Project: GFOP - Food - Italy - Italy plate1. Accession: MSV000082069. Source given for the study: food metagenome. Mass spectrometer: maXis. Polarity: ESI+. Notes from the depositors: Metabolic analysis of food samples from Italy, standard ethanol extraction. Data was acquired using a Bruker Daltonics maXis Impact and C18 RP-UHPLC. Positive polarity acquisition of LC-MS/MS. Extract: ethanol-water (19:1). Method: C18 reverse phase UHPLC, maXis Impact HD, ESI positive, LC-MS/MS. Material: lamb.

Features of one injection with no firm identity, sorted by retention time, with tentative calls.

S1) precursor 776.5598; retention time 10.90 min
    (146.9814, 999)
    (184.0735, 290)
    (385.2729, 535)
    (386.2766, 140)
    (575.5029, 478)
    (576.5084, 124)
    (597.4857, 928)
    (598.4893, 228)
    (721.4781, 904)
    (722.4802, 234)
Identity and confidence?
Ion formula probably C45H79NO7P+.

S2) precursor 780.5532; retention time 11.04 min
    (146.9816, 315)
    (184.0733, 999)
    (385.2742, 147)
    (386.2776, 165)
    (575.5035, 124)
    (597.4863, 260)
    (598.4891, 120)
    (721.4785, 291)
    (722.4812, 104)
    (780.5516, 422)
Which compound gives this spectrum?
Ion formula probably C42H80NNaO8P+.
Peaks: 780.5516 C42H80NNaO8P+ (precursor); 721.4785 C39H71NaO8P+; 386.2776 C19H42NNaO3P+; 385.2742 C25H37O3+; 146.9816 C2H5NaO4P+

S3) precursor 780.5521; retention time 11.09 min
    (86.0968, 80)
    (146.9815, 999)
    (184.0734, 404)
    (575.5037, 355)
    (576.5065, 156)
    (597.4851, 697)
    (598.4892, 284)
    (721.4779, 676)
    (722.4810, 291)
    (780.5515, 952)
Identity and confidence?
Likely formula C42H80NO8P ([M+Na]+, ion C42H80NNaO8P+). Class: Glycerophospholipids.
Peaks: 780.5515 C42H80NNaO8P+ (precursor); 721.4779 C39H71NaO8P+; 146.9815 C2H5NaO4P+; 86.0968 C5H12N+

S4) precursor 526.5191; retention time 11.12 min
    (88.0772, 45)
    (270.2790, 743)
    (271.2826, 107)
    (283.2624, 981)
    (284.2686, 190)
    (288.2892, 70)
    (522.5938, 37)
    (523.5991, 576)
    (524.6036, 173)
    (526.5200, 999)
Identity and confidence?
Ion formula probably C33H68NO3+. The call may need more than this one scan.
Peaks: 526.5200 C33H68NO3+ (precursor); 288.2892 C17H38NO2+; 283.2624 C18H35O2+; 270.2790 C17H36NO+

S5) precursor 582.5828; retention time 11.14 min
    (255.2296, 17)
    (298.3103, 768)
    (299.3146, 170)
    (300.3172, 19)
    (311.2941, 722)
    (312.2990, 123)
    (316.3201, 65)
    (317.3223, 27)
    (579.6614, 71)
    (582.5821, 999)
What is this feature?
Composition C37H76NO3+; not identified further. This scan alone may not settle the call.
Peaks: 582.5821 C37H76NO3+ (precursor); 316.3201 C19H42NO2+; 311.2941 C20H39O2+; 298.3103 C19H40NO+

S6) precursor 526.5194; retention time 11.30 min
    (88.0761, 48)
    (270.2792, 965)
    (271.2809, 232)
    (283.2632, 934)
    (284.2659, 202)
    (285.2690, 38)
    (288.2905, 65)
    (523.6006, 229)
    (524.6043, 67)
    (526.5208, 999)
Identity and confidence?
Ion formula probably C33H68NO3+. The call may need more than this one scan.
Peaks: 526.5208 C33H68NO3+ (precursor); 288.2905 C17H38NO2+; 283.2632 C18H35O2+; 270.2792 C17H36NO+; 88.0761 C4H10NO+

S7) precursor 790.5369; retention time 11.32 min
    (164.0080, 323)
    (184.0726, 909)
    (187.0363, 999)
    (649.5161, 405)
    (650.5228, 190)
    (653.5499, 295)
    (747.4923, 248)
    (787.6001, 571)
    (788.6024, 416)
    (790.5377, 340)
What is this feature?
Ion formula probably C45H77NO8P+.
Peaks: 790.5377 C45H77NO8P+ (precursor); 747.4923 C43H72O8P+; 653.5499 C43H73O4+; 187.0363 C4H12O6P+

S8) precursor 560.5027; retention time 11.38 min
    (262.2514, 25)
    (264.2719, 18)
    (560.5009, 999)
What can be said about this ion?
Likely the lipid Cer 34:1;O2 (C34H67NO3, [M+Na]+). Another ion of the same compound would help confirm this.
Peaks: 560.5009 C34H67NNaO3+ (precursor); 262.2514 C16H33NNa+

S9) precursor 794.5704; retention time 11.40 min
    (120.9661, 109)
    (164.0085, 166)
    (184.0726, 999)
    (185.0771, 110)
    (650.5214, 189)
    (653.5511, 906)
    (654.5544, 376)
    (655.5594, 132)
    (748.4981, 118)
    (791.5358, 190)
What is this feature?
Composition C45H81NO8P+; not identified further. This scan alone may not settle the call.
Peaks: 653.5511 C43H73O4+

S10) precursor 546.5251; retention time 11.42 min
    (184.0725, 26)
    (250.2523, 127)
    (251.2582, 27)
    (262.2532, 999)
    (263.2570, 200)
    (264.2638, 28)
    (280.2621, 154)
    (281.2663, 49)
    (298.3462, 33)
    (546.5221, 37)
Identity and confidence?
A weak lead: Cer 36:2;O2, C36H69NO3, [M+H-H2O]+.
Peaks: 546.5221 C36H68NO2+ (precursor); 280.2621 C18H34NO+; 262.2532 C18H32N+; 250.2523 C17H32N+

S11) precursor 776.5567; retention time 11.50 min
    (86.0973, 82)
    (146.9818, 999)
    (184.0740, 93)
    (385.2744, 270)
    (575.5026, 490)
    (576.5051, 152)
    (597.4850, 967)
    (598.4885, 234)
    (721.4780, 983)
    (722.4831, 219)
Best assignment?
Ion formula probably C45H79NO7P+. Much of the strong signal is not assigned to this ion.

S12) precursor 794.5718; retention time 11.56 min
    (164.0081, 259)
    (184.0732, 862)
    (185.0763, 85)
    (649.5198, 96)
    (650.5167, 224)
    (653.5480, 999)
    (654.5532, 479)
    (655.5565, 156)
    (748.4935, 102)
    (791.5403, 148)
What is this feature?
Composition C45H81NO8P+; not identified further.

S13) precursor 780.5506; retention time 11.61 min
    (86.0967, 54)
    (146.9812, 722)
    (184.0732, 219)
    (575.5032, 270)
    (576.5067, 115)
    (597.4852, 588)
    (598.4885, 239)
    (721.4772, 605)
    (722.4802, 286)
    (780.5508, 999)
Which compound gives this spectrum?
Likely formula C42H80NO8P ([M+Na]+, ion C42H80NNaO8P+). Class: Glycerophospholipids.
Peaks: 780.5508 C42H80NNaO8P+ (precursor); 721.4772 C39H71NaO8P+; 146.9812 C2H5NaO4P+; 86.0967 C5H12N+

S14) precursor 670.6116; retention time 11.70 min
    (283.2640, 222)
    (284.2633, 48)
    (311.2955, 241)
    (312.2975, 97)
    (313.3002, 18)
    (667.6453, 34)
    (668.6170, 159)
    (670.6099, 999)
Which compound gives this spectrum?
A weak lead: Cer 42:2;O2, C42H81NO3, [M+Na]+. Another ion of the same compound would help confirm this.
Peaks: 670.6099 C42H81NNaO3+ (precursor); 311.2955 C20H39O2+; 283.2640 C18H35O2+

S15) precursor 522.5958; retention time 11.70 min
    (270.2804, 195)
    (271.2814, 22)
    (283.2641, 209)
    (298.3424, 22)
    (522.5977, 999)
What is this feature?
Ion formula probably C36H76N+. This scan alone may not settle the call.
